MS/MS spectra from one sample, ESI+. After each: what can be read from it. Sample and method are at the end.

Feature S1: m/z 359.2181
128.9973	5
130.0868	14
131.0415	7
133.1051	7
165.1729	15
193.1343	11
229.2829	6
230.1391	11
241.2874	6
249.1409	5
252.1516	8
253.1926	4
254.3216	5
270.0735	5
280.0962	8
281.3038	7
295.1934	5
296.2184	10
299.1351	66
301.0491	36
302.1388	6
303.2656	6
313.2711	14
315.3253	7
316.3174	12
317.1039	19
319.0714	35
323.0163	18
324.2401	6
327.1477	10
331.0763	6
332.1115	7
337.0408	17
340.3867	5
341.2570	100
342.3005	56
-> Best ion formula, uncertain: C17H31N2O6+. Another ion of the same compound would help confirm this. Some main peaks are unassigned, so the spectrum may be mixed. Observed at 231 s.

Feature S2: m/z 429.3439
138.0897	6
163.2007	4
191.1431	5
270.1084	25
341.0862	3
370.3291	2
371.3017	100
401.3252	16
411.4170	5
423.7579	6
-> Ranked ion formulas (unconfirmed): C22H45N4O4+ 0.11. Observed at 411 s.

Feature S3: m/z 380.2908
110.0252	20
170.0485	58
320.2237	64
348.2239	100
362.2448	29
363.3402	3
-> The ion is C21H38N3O3+. This scan alone may not settle the call. Observed at 421 s.

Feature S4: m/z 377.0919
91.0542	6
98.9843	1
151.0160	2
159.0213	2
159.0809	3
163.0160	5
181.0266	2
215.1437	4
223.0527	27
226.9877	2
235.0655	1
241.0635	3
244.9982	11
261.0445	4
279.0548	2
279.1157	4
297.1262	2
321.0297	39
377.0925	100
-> Likely metal adduct ion. Observed at 456 s.

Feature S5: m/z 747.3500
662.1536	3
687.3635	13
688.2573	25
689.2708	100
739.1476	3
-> Ranked ion formulas (unconfirmed): C41H51N2O11+ 0.10. Observed at 609 s.

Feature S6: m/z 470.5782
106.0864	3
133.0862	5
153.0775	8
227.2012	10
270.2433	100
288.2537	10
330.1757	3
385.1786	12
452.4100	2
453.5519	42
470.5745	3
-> Mass differences fit NH3 to 453.5519. By mass alone: 153.0775 C6H9N4O+. Observed at 809 s.

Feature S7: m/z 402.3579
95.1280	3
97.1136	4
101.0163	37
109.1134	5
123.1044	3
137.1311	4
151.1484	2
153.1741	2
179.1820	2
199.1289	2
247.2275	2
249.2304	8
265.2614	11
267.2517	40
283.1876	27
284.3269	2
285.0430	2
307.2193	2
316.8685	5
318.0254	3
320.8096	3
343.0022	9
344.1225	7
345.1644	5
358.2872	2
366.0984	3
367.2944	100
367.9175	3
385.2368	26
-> Best ion formula, uncertain: C23H48NO4+. This scan alone may not settle the call. Some main peaks are unassigned, so the spectrum may be mixed. Observed at 905 s.

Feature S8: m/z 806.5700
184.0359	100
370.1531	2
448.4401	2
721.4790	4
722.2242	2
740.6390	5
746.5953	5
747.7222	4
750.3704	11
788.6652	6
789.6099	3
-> Best ion formula, uncertain: C46H81NO8P+. Observed at 1045 s.

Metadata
Source: Homo sapiens
Acquired on: LTQ Velos ETD
Run details: method: LC-MS/MS lipidomics, positive mode; clinical group: reference population, no known metabolic disease; material: cerebrospinal fluid
Data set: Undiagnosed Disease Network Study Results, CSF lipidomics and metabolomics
